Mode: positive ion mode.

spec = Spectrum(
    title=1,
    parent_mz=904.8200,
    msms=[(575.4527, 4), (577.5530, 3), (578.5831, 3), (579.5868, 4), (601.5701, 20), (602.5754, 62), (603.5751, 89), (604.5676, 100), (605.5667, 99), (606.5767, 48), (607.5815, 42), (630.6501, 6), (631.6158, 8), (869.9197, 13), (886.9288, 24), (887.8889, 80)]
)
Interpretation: Tentative composition C57H108NO6+. What was isolated is the M+2 isotope of that ion. Elutes at 28.3 min.

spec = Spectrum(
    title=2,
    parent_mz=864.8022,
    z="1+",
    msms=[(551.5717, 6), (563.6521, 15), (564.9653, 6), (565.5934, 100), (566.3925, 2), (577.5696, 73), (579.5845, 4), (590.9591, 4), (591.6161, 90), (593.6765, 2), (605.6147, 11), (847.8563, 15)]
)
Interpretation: Tentative composition C54H106NO6+. Elutes at 28.4 min.

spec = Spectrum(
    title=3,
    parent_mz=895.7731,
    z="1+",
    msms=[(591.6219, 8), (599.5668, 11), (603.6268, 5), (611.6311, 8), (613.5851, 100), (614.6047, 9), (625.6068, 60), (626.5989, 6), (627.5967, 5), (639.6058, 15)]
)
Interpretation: The ion is C56H104NaO6+. A better scan would help confirm this. Elutes at 28.5 min.

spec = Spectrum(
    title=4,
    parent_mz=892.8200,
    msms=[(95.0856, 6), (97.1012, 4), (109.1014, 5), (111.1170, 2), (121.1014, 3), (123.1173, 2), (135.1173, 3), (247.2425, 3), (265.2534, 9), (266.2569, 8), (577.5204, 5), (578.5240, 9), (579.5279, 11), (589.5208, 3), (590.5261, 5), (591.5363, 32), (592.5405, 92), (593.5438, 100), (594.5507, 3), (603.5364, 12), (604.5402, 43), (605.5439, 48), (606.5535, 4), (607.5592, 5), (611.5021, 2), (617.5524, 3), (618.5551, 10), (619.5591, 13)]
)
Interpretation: The ion is C56H108NO6+. What was isolated is the M+2 isotope of that ion. Elutes at 28.5 min.

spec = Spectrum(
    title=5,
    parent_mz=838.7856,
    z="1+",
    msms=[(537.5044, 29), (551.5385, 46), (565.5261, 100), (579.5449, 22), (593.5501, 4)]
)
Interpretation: The ion is C52H104NO6+. Elutes at 28.5 min.

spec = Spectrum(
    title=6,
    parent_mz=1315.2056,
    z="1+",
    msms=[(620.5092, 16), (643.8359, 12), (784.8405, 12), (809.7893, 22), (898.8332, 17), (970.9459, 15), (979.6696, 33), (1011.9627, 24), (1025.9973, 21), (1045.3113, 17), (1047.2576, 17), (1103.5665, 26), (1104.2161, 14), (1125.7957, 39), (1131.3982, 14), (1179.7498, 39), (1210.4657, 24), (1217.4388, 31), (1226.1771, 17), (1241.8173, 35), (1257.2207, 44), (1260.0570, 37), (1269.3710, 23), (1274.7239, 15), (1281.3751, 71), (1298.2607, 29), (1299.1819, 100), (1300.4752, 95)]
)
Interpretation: Tentative composition C90H156NO4+. This ion alone may not settle the call. Some main peaks are unassigned, so the spectrum may be mixed. Elutes at 28.6 min.

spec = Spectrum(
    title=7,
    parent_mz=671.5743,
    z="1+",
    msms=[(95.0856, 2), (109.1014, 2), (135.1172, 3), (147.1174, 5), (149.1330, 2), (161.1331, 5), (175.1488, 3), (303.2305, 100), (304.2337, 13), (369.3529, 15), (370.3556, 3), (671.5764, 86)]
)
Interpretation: A weak lead: CE 18:2, C45H76O2, [M+Na]+. Elutes at 28.6 min.
Peak assignments: 671.5764 C45H76NaO2+ (precursor); 369.3529 C27H45+; 303.2305 C18H32NaO2+; 161.1331 C12H17+; 147.1174 C11H15+

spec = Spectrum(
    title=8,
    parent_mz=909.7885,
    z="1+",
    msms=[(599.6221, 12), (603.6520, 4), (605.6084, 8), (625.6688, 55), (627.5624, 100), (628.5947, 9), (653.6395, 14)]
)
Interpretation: The ion is C57H106NaO6+. A better scan would help confirm this. Elutes at 28.7 min.

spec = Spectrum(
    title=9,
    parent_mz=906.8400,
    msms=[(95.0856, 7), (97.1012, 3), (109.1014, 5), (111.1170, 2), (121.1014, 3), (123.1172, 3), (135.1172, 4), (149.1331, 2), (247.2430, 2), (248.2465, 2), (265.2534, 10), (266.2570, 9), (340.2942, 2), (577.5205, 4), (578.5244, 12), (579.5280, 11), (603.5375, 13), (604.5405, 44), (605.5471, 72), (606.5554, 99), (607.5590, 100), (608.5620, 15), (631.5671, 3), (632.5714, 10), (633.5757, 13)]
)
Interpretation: Tentative composition C57H110NO6+. What was isolated is the M+2 isotope of that ion. Elutes at 28.7 min.

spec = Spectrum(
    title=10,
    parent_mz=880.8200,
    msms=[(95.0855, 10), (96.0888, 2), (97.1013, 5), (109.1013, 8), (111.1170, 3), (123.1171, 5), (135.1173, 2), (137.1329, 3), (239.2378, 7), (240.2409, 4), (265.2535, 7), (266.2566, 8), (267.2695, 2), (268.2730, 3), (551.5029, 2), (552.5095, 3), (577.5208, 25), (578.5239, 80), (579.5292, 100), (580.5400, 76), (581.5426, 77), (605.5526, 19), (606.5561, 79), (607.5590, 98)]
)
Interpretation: Tentative composition C55H108NO6+. What was isolated is the M+2 isotope of that ion. Elutes at 28.7 min.

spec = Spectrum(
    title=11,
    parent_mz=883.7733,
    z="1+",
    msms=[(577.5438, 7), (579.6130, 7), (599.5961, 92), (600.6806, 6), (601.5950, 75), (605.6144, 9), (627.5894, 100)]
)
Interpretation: The ion is C55H104NaO6+. A better scan would help confirm this. Elutes at 28.7 min.
Peak assignments: 601.5950 C41H77O2+; 599.5961 C38H79O4+

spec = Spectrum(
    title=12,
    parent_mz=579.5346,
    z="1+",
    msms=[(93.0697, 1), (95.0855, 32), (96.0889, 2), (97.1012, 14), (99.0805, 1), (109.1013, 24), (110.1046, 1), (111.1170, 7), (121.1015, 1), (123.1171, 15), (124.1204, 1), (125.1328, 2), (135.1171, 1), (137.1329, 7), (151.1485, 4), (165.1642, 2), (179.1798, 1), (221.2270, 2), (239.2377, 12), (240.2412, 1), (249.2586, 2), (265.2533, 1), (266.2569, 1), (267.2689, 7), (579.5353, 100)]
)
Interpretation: Tentative composition C37H71O4+. Elutes at 28.8 min.
Peak assignments: 579.5353 C37H71O4+ (precursor); 267.2689 C18H35O+; 249.2586 C18H33+; 239.2377 C16H31O+; 221.2270 C16H29+; 165.1642 C12H21+; 151.1485 C11H19+; 137.1329 C10H17+; 125.1328 C9H17+; 123.1171 C9H15+; 111.1170 C8H15+; 109.1013 C8H13+; 97.1012 C7H13+; 95.0855 C7H11+

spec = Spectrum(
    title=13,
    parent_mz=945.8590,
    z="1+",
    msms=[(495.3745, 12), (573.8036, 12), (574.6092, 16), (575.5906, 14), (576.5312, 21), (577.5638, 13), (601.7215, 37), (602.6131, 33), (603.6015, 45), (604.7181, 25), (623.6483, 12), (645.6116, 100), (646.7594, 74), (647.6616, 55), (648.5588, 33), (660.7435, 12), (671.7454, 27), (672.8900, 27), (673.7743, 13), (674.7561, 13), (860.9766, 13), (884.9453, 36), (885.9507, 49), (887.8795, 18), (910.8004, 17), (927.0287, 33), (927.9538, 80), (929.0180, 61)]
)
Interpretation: The ion is C59H113N2O6+. This ion alone may not settle the call. Elutes at 28.8 min.

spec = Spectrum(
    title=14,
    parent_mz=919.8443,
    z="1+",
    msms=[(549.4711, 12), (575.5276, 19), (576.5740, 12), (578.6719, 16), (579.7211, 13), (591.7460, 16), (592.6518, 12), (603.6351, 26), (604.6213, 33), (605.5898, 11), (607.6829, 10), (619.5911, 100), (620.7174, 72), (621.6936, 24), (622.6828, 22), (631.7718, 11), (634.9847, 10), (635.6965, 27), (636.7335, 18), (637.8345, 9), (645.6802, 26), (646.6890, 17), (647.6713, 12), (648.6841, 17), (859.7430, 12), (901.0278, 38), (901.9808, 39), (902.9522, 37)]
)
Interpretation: Tentative composition C57H111N2O6+. This ion alone may not settle the call. Elutes at 28.8 min.

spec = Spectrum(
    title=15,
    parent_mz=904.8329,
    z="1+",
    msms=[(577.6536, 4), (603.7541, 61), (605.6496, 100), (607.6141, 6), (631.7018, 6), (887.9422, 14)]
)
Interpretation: Tentative composition C57H110NO6+. A better scan would help confirm this. Elutes at 28.8 min.

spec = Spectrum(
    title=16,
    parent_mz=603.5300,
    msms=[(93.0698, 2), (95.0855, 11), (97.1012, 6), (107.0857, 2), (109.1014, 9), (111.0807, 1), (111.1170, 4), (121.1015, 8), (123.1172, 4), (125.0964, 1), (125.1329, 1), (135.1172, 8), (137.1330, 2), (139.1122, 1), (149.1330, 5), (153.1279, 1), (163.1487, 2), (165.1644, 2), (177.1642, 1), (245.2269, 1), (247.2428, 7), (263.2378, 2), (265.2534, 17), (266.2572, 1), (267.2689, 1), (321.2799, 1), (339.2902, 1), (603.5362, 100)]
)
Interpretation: Small ions: 165.1644 C12H21+, 163.1487 C12H19+, 153.1279 C10H17O+, 149.1330 C11H17+, 139.1122 C9H15O+, 137.1330 C10H17+, 135.1172 C10H15+, 123.1172 C9H15+, 121.1015 C9H13+, 111.1170 C8H15+, 109.1014 C8H13+, 107.0857 C8H11+, 97.1012 C7H13+, 95.0855 C7H11+, 93.0698 C7H9+. No confident formula. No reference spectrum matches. Elutes at 28.8 min.

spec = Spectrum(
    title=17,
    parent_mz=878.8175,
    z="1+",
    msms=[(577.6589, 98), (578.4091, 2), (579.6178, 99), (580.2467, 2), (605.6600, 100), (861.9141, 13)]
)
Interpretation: The ion is C55H108NO6+. A better scan would help confirm this. Elutes at 28.8 min.

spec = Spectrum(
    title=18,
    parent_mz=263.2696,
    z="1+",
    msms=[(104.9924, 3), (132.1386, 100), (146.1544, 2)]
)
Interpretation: Tentative composition C14H35N2O2+. Elutes at 29.0 min.
Peak assignments: 132.1386 C7H18NO+

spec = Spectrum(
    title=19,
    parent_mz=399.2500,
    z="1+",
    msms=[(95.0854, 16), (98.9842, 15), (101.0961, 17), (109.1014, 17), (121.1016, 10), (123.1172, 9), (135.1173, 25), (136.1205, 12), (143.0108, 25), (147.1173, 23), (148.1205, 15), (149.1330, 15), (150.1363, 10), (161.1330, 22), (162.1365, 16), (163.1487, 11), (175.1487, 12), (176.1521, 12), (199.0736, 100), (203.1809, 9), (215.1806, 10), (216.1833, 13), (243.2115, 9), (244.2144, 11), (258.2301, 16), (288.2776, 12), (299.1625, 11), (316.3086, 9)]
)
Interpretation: [M+H]+ of C18H39O7P, probably Tri(butoxyethyl)phosphate, CCCCOCCOP(=O)(OCCOCCCC)OCCOCCCC. Class: Organic phosphoric acids and derivatives. A better scan would help confirm this. Elutes at 29.0 min.
Peak assignments: 299.1625 C12H28O6P+; 215.1806 C16H23+; 199.0736 C6H16O5P+; 175.1487 C13H19+; 163.1487 C12H19+; 161.1330 C12H17+; 149.1330 C11H17+; 147.1173 C11H15+; 143.0108 C2H8O5P+; 135.1173 C10H15+; 123.1172 C9H15+; 121.1016 C9H13+; 109.1014 C8H13+; 101.0961 C6H13O+; 98.9842 H4O4P+; 95.0854 C7H11+
Possible structures for C18H39O7P [M+H]+ (probability): Tri(butoxyethyl)phosphate, CCCCOCCOP(=O)(OCCOCCCC)OCCOCCCC 77%; none of these 23%

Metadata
Instrument: LTQ Velos ETD
Method: LC-MS/MS lipidomics, positive mode
Run type: pooled QC
Title: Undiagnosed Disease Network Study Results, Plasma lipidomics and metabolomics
